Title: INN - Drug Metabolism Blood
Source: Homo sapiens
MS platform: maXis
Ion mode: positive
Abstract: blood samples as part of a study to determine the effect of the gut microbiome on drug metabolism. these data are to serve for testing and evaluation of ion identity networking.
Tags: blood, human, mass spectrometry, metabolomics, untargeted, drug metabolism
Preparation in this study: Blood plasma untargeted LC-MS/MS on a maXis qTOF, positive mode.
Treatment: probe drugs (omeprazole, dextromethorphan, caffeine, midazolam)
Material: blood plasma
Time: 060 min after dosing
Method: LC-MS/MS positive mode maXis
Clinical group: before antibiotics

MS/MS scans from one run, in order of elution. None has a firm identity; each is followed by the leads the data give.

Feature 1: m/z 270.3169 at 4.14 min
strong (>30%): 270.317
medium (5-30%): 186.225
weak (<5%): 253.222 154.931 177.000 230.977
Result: Best ion formula, uncertain: C18H40N+.

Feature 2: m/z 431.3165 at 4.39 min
strong (>30%): 431.315 [precursor] 413.307 [C27H41O3+ (H2O lost)]
medium (5-30%): 395.295 [C27H39O2+ (2 H2O lost)] 414.310 169.101 [C13H13+] 367.303 [C26H39O+ (CH2O2 + H2O lost)] 149.096 [C10H13O+] 319.231 [C20H31O3+ (C7H12O lost)] 396.307 271.198 413.241 137.096 [C9H13O+] 330.832 280.020 208.018 297.232 184.899 201.157
Result: Best ion formula, uncertain: C27H43O4+.

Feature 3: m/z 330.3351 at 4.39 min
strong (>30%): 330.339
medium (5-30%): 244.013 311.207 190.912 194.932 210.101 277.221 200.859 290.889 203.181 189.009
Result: Best ion formula, uncertain: C20H44NO2+. A better scan would help confirm this.

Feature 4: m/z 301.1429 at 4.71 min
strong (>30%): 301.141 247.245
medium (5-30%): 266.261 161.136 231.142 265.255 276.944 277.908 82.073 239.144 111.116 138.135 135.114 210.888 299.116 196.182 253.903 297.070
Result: Best ion formula, uncertain: C16H22NaO4+. A better scan would help confirm this. Some main peaks are unassigned, so the spectrum may be mixed.

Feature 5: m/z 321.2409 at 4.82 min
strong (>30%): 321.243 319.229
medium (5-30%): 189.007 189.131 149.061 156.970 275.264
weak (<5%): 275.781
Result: Composition C20H33O3+; not identified further. A better scan would help confirm this.

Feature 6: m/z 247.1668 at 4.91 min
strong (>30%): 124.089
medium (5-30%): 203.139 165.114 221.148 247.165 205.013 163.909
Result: Best ion formula, uncertain: C12H19N6+. A better scan would help confirm this. Some main peaks are unassigned, so the spectrum may be mixed.

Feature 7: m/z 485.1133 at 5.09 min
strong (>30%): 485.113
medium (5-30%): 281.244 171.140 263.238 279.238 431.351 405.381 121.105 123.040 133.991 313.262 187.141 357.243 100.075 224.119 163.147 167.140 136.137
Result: Best ion formula, uncertain: C23H21F3N2NaO3S+. Another ion of the same compound would help confirm this.

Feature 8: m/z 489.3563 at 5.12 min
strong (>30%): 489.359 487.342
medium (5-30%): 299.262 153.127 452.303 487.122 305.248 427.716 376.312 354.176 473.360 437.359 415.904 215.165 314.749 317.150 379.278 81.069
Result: Composition C30H49O5+; not identified further. A better scan would help confirm this.

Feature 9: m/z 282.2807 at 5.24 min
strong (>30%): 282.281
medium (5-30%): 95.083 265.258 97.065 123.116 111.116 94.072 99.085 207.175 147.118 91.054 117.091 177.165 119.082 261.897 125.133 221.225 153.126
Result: Composition C18H36NO+; not identified further. A better scan would help confirm this.

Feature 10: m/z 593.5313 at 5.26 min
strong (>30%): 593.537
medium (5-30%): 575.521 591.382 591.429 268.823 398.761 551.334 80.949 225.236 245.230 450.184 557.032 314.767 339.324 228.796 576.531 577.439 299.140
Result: Neutral losses: H2O to 575.521.

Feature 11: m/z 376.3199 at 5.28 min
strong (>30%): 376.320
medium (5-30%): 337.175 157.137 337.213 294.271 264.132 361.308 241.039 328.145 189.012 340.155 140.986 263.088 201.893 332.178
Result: Best ion formula, uncertain: C24H42NO2+. A better scan would help confirm this.

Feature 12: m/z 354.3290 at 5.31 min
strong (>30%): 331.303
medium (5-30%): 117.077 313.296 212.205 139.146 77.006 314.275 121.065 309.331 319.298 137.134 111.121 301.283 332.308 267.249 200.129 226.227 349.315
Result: Low-mass fragments fit 137.134 C10H17+.

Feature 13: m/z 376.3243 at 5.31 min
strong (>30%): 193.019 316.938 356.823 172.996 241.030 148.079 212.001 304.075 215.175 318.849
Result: Best ion formula, uncertain: C24H42NO2+. A better scan would help confirm this.

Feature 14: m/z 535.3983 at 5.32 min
strong (>30%): 339.252 [C20H35O4+ (C12H20O2 lost)] 535.405 [precursor]
medium (5-30%): 533.378 151.148 [C11H19+] 379.815 125.062 157.023 395.924 245.242 340.263 279.238 503.394 267.199 363.297 111.115 [C8H15+] 253.197 [C19H25+] 365.090 255.155
Result: Best ion formula, uncertain: C32H55O6+. A better scan would help confirm this.

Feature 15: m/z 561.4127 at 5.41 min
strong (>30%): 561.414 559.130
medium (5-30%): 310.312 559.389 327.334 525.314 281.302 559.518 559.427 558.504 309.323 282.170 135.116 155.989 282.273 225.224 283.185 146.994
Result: Best ion formula, uncertain: C32H58NaO6+. A better scan would help confirm this.
